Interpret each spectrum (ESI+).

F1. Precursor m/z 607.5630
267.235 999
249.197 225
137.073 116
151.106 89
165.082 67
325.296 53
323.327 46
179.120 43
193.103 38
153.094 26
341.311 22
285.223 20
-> Composition C39H75O4+; not identified further. A better scan would help confirm this. RT 24.8 min.

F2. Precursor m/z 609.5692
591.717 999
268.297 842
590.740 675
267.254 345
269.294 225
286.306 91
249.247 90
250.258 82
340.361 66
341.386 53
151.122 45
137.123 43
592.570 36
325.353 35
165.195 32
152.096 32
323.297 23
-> Composition C39H75O4+; not identified further. What was isolated is the M+2 isotope of that ion. RT 25.0 min.

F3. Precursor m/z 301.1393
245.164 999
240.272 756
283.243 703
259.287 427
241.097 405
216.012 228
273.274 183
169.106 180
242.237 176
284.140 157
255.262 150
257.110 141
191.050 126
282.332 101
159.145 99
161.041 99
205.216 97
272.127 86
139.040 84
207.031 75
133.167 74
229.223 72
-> Best ion formula, uncertain: C16H22NaO4+. A better scan would help confirm this. Some main peaks are unassigned, so the spectrum may be mixed. RT 25.1 min.

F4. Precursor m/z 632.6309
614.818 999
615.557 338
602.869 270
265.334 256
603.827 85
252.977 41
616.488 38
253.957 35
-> Best ion formula, uncertain: C42H82NO2+. A better scan would help confirm this. Some main peaks are unassigned, so the spectrum may be mixed. RT 25.1 min.

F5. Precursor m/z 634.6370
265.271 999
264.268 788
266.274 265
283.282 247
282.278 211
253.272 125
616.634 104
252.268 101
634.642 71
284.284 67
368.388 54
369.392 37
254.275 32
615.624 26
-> Best ion formula, uncertain: C42H82NO2+. What was isolated is the M+2 isotope of that ion. RT 25.2 min.

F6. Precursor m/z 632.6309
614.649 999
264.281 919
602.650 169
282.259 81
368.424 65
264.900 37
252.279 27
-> Best ion formula, uncertain: C42H82NO2+. A better scan would help confirm this. Some main peaks are unassigned, so the spectrum may be mixed. RT 25.2 min.

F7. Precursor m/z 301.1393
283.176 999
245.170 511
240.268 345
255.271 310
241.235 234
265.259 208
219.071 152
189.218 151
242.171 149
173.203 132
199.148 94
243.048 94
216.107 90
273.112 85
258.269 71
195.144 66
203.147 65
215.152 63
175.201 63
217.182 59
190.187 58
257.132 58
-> Best ion formula, uncertain: C16H22NaO4+. A better scan would help confirm this. RT 25.3 min.

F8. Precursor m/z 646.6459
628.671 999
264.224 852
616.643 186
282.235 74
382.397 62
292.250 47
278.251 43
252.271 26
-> Composition C43H84NO2+; not identified further. A better scan would help confirm this. Some main peaks are unassigned, so the spectrum may be mixed. RT 25.5 min.

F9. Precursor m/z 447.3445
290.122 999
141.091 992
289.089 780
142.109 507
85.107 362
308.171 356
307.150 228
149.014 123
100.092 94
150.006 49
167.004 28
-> Best ion formula, uncertain: C28H47O4+. A better scan would help confirm this. Some main peaks are unassigned, so the spectrum may be mixed. RT 25.6 min.

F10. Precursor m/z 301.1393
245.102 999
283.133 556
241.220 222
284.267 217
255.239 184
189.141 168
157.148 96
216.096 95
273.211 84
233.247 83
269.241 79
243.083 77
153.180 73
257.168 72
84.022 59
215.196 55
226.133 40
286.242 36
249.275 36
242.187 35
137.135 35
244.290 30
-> Best ion formula, uncertain: C16H22NaO4+. A better scan would help confirm this. RT 25.6 min.

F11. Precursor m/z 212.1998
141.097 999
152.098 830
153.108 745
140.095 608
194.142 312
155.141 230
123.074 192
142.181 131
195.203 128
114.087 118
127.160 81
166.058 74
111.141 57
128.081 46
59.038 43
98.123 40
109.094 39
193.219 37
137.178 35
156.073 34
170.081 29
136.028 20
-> Best ion formula, uncertain: C13H26NO+. Some main peaks are unassigned, so the spectrum may be mixed. RT 25.6 min.

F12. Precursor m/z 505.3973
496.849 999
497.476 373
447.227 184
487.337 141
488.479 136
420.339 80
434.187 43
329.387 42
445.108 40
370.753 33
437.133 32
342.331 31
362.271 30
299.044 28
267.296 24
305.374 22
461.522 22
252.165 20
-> Best ion formula, uncertain: C30H53N2O4+. A better scan would help confirm this. Some main peaks are unassigned, so the spectrum may be mixed. RT 25.7 min.

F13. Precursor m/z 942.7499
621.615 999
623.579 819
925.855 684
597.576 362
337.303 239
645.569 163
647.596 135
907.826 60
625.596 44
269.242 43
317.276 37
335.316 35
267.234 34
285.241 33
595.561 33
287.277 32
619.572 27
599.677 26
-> Best ion formula, uncertain: C61H100NO6+. RT 25.9 min.

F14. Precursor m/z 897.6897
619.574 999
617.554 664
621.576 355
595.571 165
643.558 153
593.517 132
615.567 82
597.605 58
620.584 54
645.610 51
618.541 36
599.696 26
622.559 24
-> Ion C57H94NaO6+, likely [M+Na]+ of C57H94O6; structure open. Likely class: Glycerolipids. A better scan would help confirm this. RT 25.9 min.
Assigned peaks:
  619.574 C42H76NaO+
  621.576 C38H78NaO4+

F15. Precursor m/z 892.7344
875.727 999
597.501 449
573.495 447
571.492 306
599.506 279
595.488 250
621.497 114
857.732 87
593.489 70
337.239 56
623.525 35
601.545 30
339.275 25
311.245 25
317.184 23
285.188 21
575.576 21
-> Best ion formula, uncertain: C57H98NO6+. RT 26.0 min.

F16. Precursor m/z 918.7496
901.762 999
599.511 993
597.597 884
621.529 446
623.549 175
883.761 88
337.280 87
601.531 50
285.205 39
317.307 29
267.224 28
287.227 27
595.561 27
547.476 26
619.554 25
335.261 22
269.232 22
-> Composition C59H100NO6+; not identified further. Likely class: Glycerolipids. RT 26.0 min.
Assigned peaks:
  597.597 C42H77O+
  601.531 C43H69O+
  621.529 C38H71NO5+•

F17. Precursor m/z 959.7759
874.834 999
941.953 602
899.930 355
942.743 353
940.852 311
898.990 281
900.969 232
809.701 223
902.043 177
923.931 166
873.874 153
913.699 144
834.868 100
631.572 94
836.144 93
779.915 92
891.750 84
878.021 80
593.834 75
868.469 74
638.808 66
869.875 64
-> Composition C61H103N2O6+; not identified further. This ion alone may not settle the call. RT 26.1 min.

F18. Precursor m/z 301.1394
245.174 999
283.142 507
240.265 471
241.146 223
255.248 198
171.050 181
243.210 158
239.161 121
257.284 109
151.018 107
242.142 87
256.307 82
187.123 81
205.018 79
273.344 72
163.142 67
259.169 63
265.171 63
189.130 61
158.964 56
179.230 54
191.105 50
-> Best ion formula, uncertain: C16H22NaO4+. A better scan would help confirm this. RT 26.1 min.

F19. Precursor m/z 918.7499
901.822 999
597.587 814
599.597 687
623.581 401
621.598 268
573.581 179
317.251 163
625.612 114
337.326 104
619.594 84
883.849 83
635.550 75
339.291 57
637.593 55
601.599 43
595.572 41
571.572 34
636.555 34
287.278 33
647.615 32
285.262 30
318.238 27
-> Best ion formula, uncertain: C59H100NO6+. RT 26.2 min.

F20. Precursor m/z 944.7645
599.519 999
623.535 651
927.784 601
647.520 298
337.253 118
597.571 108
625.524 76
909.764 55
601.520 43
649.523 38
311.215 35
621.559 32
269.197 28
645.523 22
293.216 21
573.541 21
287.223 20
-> Best ion formula, uncertain: C61H102NO6+. RT 26.3 min.
Assigned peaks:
  337.253 C24H33O+
  599.519 C43H67O+
  647.520 C40H71O6+

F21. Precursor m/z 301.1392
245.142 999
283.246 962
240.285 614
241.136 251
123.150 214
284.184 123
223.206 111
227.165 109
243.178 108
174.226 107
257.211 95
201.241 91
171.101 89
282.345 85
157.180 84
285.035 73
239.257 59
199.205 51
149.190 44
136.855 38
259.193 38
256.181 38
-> Best ion formula, uncertain: C16H22NaO4+. A better scan would help confirm this. Some main peaks are unassigned, so the spectrum may be mixed. RT 26.3 min.

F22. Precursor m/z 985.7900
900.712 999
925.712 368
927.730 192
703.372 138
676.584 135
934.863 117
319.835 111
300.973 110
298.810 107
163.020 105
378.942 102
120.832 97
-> Best ion formula, uncertain: C63H105N2O6+. This ion alone may not settle the call. RT 26.4 min.

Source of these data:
Organism: Homo sapiens
MS platform: LTQ Velos ETD
Sample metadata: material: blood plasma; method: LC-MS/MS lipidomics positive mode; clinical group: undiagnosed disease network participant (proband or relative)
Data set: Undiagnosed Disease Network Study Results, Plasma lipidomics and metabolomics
